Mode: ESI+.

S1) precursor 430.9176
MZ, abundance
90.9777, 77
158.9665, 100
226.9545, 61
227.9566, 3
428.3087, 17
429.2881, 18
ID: Likely salt cluster ion: C6H6O12Na7+. It comes off at 702 s.

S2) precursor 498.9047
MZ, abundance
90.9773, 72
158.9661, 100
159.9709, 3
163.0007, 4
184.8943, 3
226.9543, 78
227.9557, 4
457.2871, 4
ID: Likely salt cluster ion: C7H3O10F6Na6+. It comes off at 716 s.

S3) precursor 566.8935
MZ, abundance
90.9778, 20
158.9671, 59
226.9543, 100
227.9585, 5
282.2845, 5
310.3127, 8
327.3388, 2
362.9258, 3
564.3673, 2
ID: Reads as inorganic or metal-containing ion. It comes off at 706 s.

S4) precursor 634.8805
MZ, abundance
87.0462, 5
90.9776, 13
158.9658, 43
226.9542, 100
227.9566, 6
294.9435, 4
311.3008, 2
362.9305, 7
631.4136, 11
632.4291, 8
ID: Reads as inorganic or metal-containing ion. It comes off at 707 s.

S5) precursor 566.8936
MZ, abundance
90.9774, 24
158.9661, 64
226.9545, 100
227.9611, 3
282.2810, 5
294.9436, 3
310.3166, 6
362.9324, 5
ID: Reads as inorganic or metal-containing ion. It comes off at 710 s.

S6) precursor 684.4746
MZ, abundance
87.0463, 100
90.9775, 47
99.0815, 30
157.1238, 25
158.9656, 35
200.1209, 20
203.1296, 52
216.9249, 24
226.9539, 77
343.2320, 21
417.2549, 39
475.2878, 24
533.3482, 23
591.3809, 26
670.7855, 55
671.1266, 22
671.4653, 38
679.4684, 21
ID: By mass alone: 157.1238 C9H17O2+, 99.0815 C6H11O+. It comes off at 701 s.

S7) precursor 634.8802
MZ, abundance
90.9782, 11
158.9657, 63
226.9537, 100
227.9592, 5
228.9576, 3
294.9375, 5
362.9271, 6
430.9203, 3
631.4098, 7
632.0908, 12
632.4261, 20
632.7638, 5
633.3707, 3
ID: Reads as inorganic or metal-containing ion. It comes off at 721 s.

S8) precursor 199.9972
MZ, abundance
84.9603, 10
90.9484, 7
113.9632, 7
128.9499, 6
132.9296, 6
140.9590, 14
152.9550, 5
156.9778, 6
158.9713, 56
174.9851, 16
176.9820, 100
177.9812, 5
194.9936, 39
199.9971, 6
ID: Reads as inorganic or metal-containing ion. It comes off at 742 s.

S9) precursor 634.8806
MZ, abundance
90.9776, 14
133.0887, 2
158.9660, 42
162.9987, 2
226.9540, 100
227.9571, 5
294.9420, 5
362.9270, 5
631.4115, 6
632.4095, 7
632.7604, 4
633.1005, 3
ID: Reads as inorganic or metal-containing ion. It comes off at 712 s.

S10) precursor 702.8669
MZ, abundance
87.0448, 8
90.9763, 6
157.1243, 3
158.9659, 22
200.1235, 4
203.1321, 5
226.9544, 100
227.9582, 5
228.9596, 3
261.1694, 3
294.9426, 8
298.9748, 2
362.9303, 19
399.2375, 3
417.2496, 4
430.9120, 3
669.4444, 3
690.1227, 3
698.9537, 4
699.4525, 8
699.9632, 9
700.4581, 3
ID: Likely salt cluster ion: C7H14O21P2Na9+. It comes off at 715 s.

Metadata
Organism: Mus musculus
Acquired on: maXis
Preparation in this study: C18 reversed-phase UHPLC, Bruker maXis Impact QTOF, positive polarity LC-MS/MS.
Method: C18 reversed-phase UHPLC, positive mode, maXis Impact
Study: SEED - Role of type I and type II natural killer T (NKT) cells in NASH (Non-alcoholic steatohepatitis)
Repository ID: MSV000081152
